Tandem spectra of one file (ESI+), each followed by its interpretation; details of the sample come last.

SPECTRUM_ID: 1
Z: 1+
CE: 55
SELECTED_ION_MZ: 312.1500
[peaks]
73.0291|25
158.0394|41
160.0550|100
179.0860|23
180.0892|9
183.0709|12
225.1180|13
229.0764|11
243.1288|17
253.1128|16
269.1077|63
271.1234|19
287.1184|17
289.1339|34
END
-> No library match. No confident formula. Low-mass fragments fit 73.0291 C3H5O2+. Retention time: 4.7 min.

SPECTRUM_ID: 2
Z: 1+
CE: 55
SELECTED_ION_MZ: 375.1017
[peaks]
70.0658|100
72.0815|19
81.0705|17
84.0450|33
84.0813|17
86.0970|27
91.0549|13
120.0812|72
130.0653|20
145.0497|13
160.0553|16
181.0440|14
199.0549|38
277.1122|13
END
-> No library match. No confident formula. Low-mass fragments fit 130.0653 C9H8N+, 120.0812 C8H10N+, 91.0549 C7H7+, 86.0970 C5H12N+, 84.0813 C5H10N+, 84.0450 C4H6NO+, 81.0705 C6H9+, 72.0815 C4H10N+, 70.0658 C4H8N+. Retention time: 4.7 min.

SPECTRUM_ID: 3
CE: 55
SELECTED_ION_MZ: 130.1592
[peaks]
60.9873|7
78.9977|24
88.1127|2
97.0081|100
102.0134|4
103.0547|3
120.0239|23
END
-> Ion formula probably C8H20N+. Much of the strong signal is not assigned to this ion. The spectrum may be mixed. Retention time: 4.7 min.

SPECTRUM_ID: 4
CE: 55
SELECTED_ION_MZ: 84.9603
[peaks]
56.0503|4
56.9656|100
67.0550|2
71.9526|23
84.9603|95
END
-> Likely inorganic or metal-containing ion. (p = 0.80). Retention time: 4.7 min.

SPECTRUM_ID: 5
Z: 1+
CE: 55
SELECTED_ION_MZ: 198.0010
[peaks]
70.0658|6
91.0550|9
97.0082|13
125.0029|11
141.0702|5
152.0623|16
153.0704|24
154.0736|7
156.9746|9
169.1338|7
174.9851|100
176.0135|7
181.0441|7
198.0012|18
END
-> Reads as calcium adduct ion (CaC5H8N3OS+). (p = 0.57). Retention time: 4.7 min.

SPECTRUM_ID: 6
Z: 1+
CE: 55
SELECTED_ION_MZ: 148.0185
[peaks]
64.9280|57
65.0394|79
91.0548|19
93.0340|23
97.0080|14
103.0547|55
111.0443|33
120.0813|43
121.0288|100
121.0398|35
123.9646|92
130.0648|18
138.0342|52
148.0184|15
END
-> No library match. No confident formula. Low-mass fragments fit 65.0394 C5H5+. Retention time: 4.7 min.

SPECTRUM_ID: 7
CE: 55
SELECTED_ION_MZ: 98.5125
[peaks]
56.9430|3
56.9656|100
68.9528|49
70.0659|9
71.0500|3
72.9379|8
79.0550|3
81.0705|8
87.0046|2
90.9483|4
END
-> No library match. No confident formula. The spectrum may be mixed. Retention time: 4.7 min.

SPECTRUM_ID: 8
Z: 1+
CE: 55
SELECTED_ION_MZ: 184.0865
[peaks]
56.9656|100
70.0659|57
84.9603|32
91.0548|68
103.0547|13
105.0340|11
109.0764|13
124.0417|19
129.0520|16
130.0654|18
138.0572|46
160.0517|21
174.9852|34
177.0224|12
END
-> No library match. No confident formula. Low-mass fragments fit 130.0654 C9H8N+, 109.0764 C6H9N2+, 103.0547 C8H7+, 91.0548 C7H7+. Retention time: 4.7 min.

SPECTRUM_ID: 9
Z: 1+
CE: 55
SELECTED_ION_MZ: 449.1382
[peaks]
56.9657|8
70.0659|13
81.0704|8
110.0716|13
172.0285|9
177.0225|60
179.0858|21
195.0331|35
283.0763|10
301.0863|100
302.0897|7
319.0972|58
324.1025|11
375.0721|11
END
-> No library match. No confident formula. Low-mass fragments fit 110.0716 C5H8N3+, 81.0704 C6H9+, 70.0659 C4H8N+. Retention time: 4.7 min.

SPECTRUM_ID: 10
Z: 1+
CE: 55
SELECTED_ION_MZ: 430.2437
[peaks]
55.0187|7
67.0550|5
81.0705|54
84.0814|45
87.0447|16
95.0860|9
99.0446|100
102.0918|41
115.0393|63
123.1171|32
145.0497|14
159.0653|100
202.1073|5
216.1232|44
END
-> [M+H]+ of C21H35NO8; a weak lead is COC(=O)CCC(=O)OCCN1C(C)(C)CC(OC(=O)CCC(=O)OC)CC1(C)C or something close to it. (p = 0.52). Retention time: 4.7 min.
Chance of each structure for C21H35NO8 [M+H]+: 47% COC(=O)CCC(=O)OCCN1C(C)(C)CC(OC(=O)CCC(=O)OC)CC1(C)C; 53% other
Fragment ions: 216.1232 C10H18NO4+; 159.0653 C7H11O4+; 145.0497 C6H9O4+; 123.1171 C9H15+; 115.0393 C5H7O3+; 102.0918 C5H12NO+; 99.0446 C5H7O2+; 95.0860 C7H11+; 87.0447 C4H7O2+; 84.0814 C5H10N+; 81.0705 C6H9+; 67.0550 C5H7+; 55.0187 C3H3O+

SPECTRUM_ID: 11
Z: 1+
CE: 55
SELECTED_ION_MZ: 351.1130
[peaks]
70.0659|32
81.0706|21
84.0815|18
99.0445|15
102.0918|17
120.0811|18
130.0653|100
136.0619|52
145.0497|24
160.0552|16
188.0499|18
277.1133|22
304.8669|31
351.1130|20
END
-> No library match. No confident formula. Mass differences fit C2H2O3 to 277.1133. Low-mass fragments fit 130.0653 C9H8N+, 120.0811 C8H10N+, 102.0918 C5H12NO+, 99.0445 C5H7O2+, 84.0815 C5H10N+, 81.0706 C6H9+, 70.0659 C4H8N+. Retention time: 4.7 min.

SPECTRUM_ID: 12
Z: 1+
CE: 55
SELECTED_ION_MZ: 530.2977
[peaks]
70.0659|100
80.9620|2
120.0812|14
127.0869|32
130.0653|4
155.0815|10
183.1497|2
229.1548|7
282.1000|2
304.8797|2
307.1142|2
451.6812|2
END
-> [M+H]+ of C27H39N5O6; a weak lead is CCC(C)C(NC(=O)C1CCCN1C(=O)C(Cc1ccccc1)NC(=O)C1CCCN1C(=O)CN)C(=O)O or something close to it. Class: Polypeptides. (p = 0.52). Retention time: 4.7 min.
Chance of each structure for C27H39N5O6 [M+H]+: 26% CC(C)CC(NC(=O)C1CCCN1C(=O)C(Cc1ccccc1)NC(=O)C1CCCN1C(=O)CN)C(=O)O; 21% CCC(C)C(NC(=O)C1CCCN1C(=O)C(Cc1ccccc1)NC(=O)C1CCCN1C(=O)CN)C(=O)O; 53% other
Fragment ions: 155.0815 C7H11N2O2+; 127.0869 C6H11N2O+; 120.0812 C8H10N+; 70.0659 C4H8N+

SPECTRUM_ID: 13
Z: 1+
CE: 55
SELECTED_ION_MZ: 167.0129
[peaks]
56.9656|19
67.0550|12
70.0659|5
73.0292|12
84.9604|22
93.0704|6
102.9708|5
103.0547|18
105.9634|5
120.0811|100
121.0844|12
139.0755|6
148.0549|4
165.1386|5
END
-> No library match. No confident formula. Low-mass fragments fit 73.0292 C3H5O2+. Retention time: 4.7 min.

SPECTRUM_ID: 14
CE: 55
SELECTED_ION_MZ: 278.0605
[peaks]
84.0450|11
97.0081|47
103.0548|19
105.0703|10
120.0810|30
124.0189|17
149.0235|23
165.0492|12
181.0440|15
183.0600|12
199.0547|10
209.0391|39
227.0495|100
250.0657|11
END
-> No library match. No confident formula. Mass differences fit CO to 250.0657. Low-mass fragments fit 149.0235 C8H5O3+, 120.0810 C8H10N+, 105.0703 C8H9+, 103.0548 C8H7+, 84.0450 C4H6NO+. Retention time: 4.7 min.

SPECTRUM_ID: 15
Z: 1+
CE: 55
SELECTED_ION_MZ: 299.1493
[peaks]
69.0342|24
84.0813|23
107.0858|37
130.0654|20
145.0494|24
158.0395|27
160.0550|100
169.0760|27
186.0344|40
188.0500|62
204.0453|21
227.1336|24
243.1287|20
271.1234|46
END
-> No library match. No confident formula. Low-mass fragments fit 130.0654 C9H8N+, 107.0858 C8H11+, 84.0813 C5H10N+, 69.0342 C4H5O+. Retention time: 4.7 min.

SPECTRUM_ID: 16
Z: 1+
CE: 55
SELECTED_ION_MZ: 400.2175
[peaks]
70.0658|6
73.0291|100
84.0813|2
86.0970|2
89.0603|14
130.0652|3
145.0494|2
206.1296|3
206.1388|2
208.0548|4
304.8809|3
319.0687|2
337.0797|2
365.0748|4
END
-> Ion formula probably C16H34NO10+. (p = 0.65). Retention time: 4.8 min.
Chance of each structure for C16H30O10 [M+NH4]+: 38% O=C(O)CCOCCOCCOCCOCCOCCOCCC(=O)O; 3% O=COCCOCCOCCOCCOCCOCCOCCOC=O (in silico); 59% other
Fragment ions: 89.0603 C4H9O2+; 73.0291 C3H5O2+

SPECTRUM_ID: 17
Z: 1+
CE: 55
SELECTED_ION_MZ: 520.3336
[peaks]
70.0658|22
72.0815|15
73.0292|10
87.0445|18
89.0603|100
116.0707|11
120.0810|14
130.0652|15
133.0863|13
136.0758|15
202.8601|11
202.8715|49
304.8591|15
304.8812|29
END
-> Ion formula probably C22H50NO12+. (p = 0.62). Retention time: 4.8 min.
Fragment ions: 133.0863 C6H13O3+; 89.0603 C4H9O2+; 87.0445 C4H7O2+; 73.0292 C3H5O2+

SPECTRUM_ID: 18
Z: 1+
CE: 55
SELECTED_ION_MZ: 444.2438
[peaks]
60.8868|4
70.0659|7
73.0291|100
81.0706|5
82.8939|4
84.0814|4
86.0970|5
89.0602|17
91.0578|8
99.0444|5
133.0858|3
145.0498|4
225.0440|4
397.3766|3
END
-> Ion C18H38NO11+, likely [M+NH4]+ of C18H34O11; structure open. Class: Carboxylic acids and derivatives. (p = 0.76). Retention time: 4.8 min.
Chance of each structure for C18H34O11 [M+NH4]+: 15% O=C(O)CCOCCOCCOCCOCCOCCOCCOCCC(=O)O; 14% O=COCCOCCOCCOCCOCCOCCOCCOCCOC=O (in silico); 71% other
Fragment ions: 145.0498 C6H9O4+; 99.0444 C5H7O2+; 89.0602 C4H9O2+; 81.0706 C6H9+; 73.0291 C3H5O2+

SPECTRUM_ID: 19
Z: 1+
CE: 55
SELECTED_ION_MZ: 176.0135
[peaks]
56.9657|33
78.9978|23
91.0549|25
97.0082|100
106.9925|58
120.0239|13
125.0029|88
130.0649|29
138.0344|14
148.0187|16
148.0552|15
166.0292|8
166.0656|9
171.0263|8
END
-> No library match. No confident formula. Mass differences fit CO to 148.0187. Retention time: 4.8 min.

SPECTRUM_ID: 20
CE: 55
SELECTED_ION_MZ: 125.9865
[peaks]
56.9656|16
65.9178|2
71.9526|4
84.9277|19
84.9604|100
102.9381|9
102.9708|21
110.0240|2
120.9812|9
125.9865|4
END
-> Reads as calcium adduct ion (CaC3H4NO2+). (p = 0.65). Retention time: 4.8 min.

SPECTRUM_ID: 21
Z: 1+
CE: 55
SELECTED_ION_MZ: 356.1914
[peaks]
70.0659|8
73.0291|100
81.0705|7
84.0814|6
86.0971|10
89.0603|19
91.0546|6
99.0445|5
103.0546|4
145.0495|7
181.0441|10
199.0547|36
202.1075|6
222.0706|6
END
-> Ion formula probably C14H30NO9+. (p = 0.55). Retention time: 4.8 min.
Chance of each structure for C14H26O9 [M+NH4]+: 24% O=C(O)CCOCCOCCOCCOCCOCCC(=O)O; 11% O=C(O)CCC(=O)OCCOCCOCCOCCOCCO; 65% other
Fragment ions: 145.0495 C6H9O4+; 103.0546 C8H7+; 99.0445 C5H7O2+; 91.0546 C7H7+; 89.0603 C4H9O2+; 81.0705 C6H9+; 73.0291 C3H5O2+

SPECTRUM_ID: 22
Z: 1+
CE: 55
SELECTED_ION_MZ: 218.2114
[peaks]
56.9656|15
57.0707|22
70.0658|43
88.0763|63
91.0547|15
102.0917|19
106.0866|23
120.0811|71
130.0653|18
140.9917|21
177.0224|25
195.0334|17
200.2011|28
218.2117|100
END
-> Composition C12H28NO2+; not identified further. Retention time: 4.8 min.

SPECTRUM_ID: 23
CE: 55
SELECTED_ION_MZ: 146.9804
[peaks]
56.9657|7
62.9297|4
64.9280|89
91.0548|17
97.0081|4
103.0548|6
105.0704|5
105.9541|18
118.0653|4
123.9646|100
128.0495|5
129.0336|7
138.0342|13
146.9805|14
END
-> Likely inorganic or metal-containing ion. (p = 0.80). Retention time: 4.8 min.

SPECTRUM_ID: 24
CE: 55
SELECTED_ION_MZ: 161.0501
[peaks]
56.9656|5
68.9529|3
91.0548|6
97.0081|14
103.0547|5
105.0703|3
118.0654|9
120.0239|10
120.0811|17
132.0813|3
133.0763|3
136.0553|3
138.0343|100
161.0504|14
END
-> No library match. No confident formula. Retention time: 4.8 min.

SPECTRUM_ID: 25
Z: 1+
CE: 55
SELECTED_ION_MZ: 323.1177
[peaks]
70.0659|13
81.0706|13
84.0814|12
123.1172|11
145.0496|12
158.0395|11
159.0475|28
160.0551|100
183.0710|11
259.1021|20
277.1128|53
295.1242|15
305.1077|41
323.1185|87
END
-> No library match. Formula candidates: C14H19N4O3S+ (score 0.22, explains 75%). Mass differences fit H2O to 305.1077, CO to 295.1242, CH2O2 to 277.1128, CH2O2 + H2O to 259.1021. Low-mass fragments fit 123.1172 C9H15+, 84.0814 C5H10N+, 81.0706 C6H9+, 70.0659 C4H8N+. Retention time: 4.8 min.

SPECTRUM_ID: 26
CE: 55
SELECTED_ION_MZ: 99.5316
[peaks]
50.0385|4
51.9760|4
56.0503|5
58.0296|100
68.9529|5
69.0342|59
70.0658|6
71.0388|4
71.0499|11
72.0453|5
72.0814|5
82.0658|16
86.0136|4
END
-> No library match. No confident formula. The spectrum may be mixed. Retention time: 4.8 min.

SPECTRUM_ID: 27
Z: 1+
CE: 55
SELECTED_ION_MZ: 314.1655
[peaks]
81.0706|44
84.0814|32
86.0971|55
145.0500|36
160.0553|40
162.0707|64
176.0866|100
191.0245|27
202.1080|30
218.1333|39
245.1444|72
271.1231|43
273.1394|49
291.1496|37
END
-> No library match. No confident formula. Low-mass fragments fit 86.0971 C5H12N+, 84.0814 C5H10N+, 81.0706 C6H9+. Retention time: 4.8 min.

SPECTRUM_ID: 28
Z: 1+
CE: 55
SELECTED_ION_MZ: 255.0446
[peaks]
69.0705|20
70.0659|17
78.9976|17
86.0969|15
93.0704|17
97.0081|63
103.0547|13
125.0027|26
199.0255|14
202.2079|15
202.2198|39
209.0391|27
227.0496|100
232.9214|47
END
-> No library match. No confident formula. Mass differences fit CO to 227.0496, CH2O2 to 209.0391. Low-mass fragments fit 103.0547 C8H7+, 93.0704 C7H9+, 70.0659 C4H8N+, 69.0705 C5H9+. Retention time: 4.9 min.

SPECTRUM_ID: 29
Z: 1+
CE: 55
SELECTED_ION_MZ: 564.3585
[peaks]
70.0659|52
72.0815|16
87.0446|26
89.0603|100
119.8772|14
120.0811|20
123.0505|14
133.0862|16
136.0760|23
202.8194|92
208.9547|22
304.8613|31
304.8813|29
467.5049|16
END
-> Ion formula probably C24H54NO13+. Much of the strong signal is not assigned to this ion. Retention time: 4.9 min.

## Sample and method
Organism or sample type: Bacteroides fragilis
Instrument: Thermo Q-Exactive HF
Study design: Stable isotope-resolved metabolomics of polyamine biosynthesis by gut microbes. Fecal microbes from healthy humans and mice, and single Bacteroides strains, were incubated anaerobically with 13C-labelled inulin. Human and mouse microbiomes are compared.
Method: Fmoc-derivatization-LC-HRMS
Strain: ATCC 25285
Time: 24 h
Material: microbial cells
Treatment: 13C-labelled inulin tracer
Project: Investigation of polyamine biosynthesis and metabolism in gut microbiome by stale isotope resolved metabolomics
